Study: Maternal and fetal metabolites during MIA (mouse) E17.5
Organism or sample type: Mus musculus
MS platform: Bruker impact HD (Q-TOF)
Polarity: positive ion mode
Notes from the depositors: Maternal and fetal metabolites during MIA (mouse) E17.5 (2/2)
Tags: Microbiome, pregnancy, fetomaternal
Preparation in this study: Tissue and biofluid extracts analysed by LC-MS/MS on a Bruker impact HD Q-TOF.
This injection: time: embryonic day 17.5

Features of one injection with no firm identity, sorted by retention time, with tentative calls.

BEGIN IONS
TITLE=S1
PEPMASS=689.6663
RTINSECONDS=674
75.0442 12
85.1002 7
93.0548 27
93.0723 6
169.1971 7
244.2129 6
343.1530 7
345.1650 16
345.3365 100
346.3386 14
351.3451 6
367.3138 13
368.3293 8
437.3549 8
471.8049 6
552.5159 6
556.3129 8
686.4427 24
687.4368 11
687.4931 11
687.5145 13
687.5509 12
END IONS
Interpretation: The ion at 345.3365 would be the monomer if this is a proton-bound dimer. Small ions: 93.0548 C3H9O3+, 75.0442 C3H7O2+.

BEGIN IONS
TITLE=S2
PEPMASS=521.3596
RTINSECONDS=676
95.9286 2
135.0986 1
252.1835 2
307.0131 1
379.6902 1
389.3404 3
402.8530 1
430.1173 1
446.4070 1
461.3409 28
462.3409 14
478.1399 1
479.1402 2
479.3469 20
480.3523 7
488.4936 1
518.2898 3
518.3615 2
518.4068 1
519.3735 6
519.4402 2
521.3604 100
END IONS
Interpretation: Ion C32H50NaO4+, likely [M+Na]+ of C32H50O4; structure open.

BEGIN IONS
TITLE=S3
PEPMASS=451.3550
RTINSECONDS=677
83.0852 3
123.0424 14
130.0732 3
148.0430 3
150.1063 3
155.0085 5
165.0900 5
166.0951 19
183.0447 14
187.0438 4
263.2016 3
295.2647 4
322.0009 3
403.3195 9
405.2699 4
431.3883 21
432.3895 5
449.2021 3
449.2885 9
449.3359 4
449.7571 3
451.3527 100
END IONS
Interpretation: Tentative composition C29H48NaO2+. Another ion of the same compound would help confirm this.

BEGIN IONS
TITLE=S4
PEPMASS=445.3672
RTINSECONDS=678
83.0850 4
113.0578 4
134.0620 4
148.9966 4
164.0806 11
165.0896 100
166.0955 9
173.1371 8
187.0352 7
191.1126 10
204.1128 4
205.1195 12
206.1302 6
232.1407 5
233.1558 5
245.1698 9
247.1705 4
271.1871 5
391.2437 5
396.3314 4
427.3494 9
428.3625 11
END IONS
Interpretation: Ion C29H49O3+, likely [M+H]+ of C29H48O3; structure open.

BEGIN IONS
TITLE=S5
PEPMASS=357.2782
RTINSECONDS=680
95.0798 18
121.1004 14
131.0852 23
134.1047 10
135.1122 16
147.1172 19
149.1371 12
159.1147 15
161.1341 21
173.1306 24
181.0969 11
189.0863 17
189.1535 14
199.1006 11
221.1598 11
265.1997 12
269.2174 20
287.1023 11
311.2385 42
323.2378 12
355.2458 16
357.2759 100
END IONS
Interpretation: Small ions: 147.1172 C11H15+, 135.1122 C5H15N2O2+, 131.0852 C10H11+.

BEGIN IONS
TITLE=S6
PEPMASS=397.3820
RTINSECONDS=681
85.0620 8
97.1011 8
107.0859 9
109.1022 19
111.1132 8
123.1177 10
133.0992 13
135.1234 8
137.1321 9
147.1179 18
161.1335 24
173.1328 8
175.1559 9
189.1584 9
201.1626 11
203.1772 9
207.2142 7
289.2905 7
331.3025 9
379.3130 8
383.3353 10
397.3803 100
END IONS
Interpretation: Tentative composition C29H49+.

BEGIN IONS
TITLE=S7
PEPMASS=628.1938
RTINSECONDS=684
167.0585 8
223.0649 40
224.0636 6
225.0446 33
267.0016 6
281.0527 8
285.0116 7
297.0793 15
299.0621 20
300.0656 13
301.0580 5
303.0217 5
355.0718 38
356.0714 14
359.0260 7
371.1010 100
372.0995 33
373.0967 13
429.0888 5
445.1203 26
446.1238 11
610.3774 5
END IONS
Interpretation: Reads as siloxane background ion.

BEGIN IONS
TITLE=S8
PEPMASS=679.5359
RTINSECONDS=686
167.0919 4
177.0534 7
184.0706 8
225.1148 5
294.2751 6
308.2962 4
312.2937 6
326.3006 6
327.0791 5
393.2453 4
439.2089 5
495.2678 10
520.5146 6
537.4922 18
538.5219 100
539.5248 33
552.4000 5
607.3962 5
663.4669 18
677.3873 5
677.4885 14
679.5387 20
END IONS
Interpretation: Composition C36H76N2O7P+; not identified further. Likely class: Organic phosphoric acids and derivatives. A better scan would help confirm this.
Peak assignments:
- 552.4000 C28H59NO7P+ (loss of C8H17N)
- 679.5387 C36H76N2O7P+ (precursor)

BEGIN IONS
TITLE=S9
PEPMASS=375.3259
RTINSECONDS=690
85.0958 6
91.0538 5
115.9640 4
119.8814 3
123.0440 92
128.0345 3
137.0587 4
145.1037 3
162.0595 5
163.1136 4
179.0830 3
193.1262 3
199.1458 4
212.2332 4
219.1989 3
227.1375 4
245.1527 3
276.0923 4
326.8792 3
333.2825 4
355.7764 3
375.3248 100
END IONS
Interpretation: Tentative composition C25H43O2+.
Peak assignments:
- 91.0538 C7H7+
- 123.0440 C7H7O2+
- 137.0587 C8H9O2+
- 375.3248 C25H43O2+ (precursor)

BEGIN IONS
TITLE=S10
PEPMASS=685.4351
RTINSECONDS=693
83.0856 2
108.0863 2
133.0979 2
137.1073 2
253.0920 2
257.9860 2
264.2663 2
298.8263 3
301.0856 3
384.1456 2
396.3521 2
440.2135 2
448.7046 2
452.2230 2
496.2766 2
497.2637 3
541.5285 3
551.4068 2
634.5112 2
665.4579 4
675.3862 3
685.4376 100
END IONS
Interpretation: Composition C42H63NaO4P+; not identified further. Another ion of the same compound would help confirm this.

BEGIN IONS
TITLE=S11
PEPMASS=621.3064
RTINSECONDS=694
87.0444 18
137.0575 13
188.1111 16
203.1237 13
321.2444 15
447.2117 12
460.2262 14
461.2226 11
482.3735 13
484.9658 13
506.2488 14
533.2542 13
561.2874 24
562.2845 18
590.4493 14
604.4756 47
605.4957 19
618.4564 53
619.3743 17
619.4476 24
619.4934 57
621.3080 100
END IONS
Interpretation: Small ions: 87.0444 C4H7O2+.

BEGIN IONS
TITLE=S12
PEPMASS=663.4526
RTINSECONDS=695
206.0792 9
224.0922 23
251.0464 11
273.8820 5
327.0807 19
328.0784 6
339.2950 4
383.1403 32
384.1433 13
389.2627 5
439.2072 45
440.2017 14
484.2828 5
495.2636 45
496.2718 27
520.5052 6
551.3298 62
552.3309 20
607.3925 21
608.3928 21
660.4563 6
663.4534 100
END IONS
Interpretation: [M+H]+ of C42H63O4P; probably Tris(2,4-di-tert-butylphenyl)phosphate, CC(C)(C)c1ccc(OP(=O)(Oc2ccc(C(C)(C)C)cc2C(C)(C)C)Oc2ccc(C(C)(C)C)cc2C(C)(C)C)c(C(C)(C)C)c1 or a near isomer. Likely class: Organic phosphoric acids and derivatives.
Peak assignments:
- 251.0464 C12H12O4P+
- 383.1403 C22H24O4P+
- 495.2636 C30H40O4P+ (loss of C12H24)
- 496.2718 C30H41O4P+•
- 551.3298 C34H48O4P+ (loss of C8H16)
- 607.3925 C38H56O4P+ (loss of C4H8)
- 663.4534 C42H64O4P+ (precursor)
Ranked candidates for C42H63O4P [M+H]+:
- Tris(2,4-di-tert-butylphenyl)phosphate, CC(C)(C)c1ccc(OP(=O)(Oc2ccc(C(C)(C)C)cc2C(C)(C)C)Oc2ccc(C(C)(C)C)cc2C(C)(C)C)c(C(C)(C)C)c1: 40%
- something else: 60%

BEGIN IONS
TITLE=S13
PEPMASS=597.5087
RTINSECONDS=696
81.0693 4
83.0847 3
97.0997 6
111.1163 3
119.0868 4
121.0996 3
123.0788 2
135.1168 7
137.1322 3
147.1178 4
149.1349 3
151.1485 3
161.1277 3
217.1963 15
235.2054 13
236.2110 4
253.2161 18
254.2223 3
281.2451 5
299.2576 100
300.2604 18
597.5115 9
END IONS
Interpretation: Tentative composition C36H69O6+.
Peak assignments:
- 135.1168 C10H15+
- 235.2054 C16H27O+
- 253.2161 C16H29O2+
- 299.2576 C18H35O3+
- 597.5115 C36H69O6+ (precursor)

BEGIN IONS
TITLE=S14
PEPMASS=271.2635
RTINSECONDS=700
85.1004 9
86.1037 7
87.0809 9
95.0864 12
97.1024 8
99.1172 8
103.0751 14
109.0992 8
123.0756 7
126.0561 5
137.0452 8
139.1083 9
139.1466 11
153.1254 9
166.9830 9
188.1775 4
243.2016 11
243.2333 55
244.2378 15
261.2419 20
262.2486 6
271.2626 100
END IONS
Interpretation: Ion C17H35O2+, likely [M+H]+ of C17H34O2; structure open.

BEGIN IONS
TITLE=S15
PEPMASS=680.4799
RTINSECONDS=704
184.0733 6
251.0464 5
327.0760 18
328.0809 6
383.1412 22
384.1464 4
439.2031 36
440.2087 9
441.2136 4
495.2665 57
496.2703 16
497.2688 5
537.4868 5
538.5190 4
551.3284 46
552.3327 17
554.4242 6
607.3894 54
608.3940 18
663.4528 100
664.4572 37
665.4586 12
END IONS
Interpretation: [M+NH4]+ of C42H63O4P; probably Tris(2,4-di-tert-butylphenyl)phosphate, CC(C)(C)c1ccc(OP(=O)(Oc2ccc(C(C)(C)C)cc2C(C)(C)C)Oc2ccc(C(C)(C)C)cc2C(C)(C)C)c(C(C)(C)C)c1 or a near isomer. Likely class: Organic phosphoric acids and derivatives.
Peak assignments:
- 184.0733 C5H15NO4P+
- 251.0464 C12H12O4P+
- 383.1412 C22H24O4P+
- 439.2031 C26H32O4P+
- 495.2665 C30H40O4P+ (loss of C12H27N)
- 551.3284 C34H48O4P+ (loss of C8H19N)
- 607.3894 C38H56O4P+ (loss of C4H11N)
- 663.4528 C42H64O4P+ (loss of NH3)
Ranked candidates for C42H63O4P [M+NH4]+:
- Tris(2,4-di-tert-butylphenyl)phosphate, CC(C)(C)c1ccc(OP(=O)(Oc2ccc(C(C)(C)C)cc2C(C)(C)C)Oc2ccc(C(C)(C)C)cc2C(C)(C)C)c(C(C)(C)C)c1: 36%
- something else: 64%

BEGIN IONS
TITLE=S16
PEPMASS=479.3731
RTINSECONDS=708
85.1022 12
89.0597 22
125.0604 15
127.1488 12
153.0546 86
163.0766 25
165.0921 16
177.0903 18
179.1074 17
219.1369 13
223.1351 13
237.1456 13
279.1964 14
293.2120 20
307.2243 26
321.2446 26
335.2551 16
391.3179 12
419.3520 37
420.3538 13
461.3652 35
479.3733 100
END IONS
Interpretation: Ion C29H51O5+, likely [M+H]+ of C29H50O5; structure open.

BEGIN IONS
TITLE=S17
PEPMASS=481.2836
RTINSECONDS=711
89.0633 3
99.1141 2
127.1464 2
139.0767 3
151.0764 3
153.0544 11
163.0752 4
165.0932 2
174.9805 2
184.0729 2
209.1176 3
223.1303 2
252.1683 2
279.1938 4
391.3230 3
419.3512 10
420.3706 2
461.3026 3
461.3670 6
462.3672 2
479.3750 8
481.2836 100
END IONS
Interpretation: Composition C28H43NaO3P+; not identified further. Another ion of the same compound would help confirm this.

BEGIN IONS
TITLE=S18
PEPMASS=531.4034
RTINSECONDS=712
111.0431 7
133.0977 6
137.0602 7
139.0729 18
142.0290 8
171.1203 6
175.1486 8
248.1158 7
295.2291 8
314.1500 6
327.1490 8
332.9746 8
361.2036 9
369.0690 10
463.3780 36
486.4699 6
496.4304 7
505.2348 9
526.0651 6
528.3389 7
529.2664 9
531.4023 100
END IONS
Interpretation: Tentative composition C33H55O5+.

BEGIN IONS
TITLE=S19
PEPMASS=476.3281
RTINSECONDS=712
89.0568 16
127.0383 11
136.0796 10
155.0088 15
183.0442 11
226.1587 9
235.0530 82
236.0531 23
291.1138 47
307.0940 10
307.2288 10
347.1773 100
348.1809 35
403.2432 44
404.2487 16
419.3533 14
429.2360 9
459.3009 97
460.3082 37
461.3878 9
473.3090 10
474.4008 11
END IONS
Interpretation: Tentative composition C30H42N3O2+.

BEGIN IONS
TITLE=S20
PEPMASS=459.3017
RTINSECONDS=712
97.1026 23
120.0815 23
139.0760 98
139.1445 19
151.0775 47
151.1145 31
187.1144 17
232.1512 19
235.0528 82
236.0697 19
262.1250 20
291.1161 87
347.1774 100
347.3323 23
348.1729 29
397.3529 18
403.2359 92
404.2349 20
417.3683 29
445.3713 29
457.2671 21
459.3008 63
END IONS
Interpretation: No confident match or formula.

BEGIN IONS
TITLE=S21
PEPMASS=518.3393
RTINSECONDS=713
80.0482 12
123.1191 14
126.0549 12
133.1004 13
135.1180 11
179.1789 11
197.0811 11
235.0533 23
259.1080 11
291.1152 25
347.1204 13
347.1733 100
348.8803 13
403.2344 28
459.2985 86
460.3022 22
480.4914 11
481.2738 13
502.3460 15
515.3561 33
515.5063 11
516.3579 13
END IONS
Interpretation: Tentative composition C30H49NO4P+. A better scan would help confirm this. Some main peaks are unassigned, so the spectrum may be mixed.

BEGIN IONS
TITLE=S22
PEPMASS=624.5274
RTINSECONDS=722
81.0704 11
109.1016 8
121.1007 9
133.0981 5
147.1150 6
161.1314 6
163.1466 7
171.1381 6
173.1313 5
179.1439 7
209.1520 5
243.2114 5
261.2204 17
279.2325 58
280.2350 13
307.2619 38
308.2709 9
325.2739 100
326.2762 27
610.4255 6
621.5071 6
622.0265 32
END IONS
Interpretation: Small ions: 171.1381 C10H19O2+, 121.1007 C9H13+, 109.1016 C8H13+, 81.0704 C6H9+.
